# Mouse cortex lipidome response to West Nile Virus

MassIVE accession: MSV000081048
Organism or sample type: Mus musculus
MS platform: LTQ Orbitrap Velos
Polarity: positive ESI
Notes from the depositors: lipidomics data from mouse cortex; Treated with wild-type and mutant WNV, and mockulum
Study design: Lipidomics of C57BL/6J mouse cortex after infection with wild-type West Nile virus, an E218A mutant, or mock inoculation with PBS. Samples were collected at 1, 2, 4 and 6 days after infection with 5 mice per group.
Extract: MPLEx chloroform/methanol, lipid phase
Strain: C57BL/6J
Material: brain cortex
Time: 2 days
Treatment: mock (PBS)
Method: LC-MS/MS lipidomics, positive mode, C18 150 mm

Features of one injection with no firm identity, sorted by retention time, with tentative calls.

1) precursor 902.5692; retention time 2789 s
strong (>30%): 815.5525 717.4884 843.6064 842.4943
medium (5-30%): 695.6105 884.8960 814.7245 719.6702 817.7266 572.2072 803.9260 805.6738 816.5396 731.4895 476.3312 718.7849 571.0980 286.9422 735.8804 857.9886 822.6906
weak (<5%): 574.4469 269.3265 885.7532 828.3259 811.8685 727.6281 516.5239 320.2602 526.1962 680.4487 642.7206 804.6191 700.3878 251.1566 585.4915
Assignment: Ion formula probably C47H85NO13P+. This ion alone may not settle the call.
Peak assignments: 286.9422: C5H4O12P+ | 476.3312: C35H42N+ | 574.4469: C35H60NO5+ | 717.4884: C35H74O12P+ | 816.5396: C43H79NO11P+ (loss of C4H6O2) | 842.4943: C44H75O13P+•

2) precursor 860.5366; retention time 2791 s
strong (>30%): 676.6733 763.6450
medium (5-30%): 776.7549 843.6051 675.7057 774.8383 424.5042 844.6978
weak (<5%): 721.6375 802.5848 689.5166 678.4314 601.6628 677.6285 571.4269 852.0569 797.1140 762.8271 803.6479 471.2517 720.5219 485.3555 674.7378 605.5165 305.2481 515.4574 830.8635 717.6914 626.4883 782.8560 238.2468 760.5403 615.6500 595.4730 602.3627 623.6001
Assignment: Ion formula probably C48H79NO10P+. A better scan would help confirm this. Much of the strong signal is not assigned to this ion.

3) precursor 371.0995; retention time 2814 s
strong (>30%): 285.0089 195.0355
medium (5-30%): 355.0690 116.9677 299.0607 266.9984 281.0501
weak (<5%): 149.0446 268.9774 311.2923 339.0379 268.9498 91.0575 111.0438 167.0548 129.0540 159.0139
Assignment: Likely siloxane background ion.

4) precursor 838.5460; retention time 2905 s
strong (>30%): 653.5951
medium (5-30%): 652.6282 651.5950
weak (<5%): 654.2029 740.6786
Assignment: Ion formula probably C46H79NO10P+. What was isolated is the M+2 isotope of that ion.

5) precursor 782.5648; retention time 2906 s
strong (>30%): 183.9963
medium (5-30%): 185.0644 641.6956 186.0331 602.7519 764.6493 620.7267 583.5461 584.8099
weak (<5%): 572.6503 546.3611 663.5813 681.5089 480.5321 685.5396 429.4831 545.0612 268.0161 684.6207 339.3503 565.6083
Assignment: Ion formula probably C44H81NO8P+.

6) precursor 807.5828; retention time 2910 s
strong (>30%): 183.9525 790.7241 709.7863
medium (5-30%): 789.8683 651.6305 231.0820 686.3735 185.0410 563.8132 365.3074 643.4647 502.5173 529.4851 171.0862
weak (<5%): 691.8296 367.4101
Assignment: Ion formula probably C42H84N2O10P+. A better scan would help confirm this.

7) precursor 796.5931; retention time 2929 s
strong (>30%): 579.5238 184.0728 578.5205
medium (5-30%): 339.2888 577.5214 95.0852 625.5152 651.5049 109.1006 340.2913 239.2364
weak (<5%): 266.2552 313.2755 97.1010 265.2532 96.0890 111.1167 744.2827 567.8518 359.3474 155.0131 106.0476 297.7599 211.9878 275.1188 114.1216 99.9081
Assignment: Small ions: 109.1006 C8H13+, 95.0852 C7H11+. No confident formula. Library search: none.

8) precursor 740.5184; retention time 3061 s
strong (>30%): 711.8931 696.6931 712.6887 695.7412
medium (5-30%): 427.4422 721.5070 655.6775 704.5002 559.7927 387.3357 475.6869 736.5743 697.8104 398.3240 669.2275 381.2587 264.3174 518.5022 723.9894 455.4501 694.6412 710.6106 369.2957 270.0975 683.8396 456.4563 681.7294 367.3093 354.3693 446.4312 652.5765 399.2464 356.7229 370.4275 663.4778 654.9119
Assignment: Ion formula probably C41H75NO8P+.

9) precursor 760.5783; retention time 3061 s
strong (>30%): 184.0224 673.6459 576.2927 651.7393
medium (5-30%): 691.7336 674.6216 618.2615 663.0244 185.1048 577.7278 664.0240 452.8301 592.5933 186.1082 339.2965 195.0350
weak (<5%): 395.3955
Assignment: Ion formula probably C42H83NO8P+. A better scan would help confirm this.

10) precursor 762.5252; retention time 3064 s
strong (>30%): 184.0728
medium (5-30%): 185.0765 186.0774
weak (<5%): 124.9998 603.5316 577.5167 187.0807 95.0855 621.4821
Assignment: Likely formula C40H76NO10P ([M+H]+, ion C40H77NO10P+).
Peak assignments: 184.0728: C5H15NO4P+

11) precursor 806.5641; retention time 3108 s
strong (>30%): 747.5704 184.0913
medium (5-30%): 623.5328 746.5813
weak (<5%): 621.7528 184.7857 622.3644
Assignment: Ion formula probably C46H81NO8P+.
Peak assignments: 747.5704: C45H80O6P+ (loss of CHNO2)

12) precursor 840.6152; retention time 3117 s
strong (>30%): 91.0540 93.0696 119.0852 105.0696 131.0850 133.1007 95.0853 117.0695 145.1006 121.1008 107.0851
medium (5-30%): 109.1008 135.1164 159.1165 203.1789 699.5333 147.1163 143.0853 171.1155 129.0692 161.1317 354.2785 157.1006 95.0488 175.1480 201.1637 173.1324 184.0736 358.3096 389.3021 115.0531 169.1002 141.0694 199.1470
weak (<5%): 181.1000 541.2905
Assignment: Small ions: 173.1324 C13H17+, 169.1002 C13H13+, 161.1317 C12H17+, 159.1165 C12H15+, 157.1006 C12H13+, 147.1163 C11H15+, 145.1006 C11H13+, 143.0853 C11H11+, 141.0694 C11H9+, 135.1164 C10H15+, 133.1007 C10H13+, 131.0850 C10H11+, 129.0692 C10H9+, 121.1008 C9H13+, 119.0852 C9H11+, 117.0695 C9H9+, 109.1008 C8H13+, 107.0851 C8H11+, 105.0696 C8H9+, 95.0853 C7H11+, 95.0488 C6H7O+, 93.0696 C7H9+, 91.0540 C7H7+. No confident formula. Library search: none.

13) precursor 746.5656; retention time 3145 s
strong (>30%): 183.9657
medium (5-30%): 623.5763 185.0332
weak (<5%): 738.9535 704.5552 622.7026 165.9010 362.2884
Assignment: Ion formula probably C41H81NO8P+. A better scan would help confirm this.

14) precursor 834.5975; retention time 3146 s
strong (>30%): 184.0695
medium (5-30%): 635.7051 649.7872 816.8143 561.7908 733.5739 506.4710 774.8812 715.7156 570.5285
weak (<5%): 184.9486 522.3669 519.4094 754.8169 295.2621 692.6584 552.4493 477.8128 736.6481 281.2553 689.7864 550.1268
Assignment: Composition C48H85NO8P+; not identified further.

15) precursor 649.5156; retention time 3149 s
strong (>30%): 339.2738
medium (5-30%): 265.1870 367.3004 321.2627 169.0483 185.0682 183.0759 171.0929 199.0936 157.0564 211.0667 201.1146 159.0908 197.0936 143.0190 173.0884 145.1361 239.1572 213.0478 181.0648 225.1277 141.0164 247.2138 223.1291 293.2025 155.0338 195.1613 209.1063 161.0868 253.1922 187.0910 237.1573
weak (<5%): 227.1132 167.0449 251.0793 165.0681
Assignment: Ion formula probably C43H69O4+. A better scan would help confirm this. Much of the strong signal is not assigned to this ion.
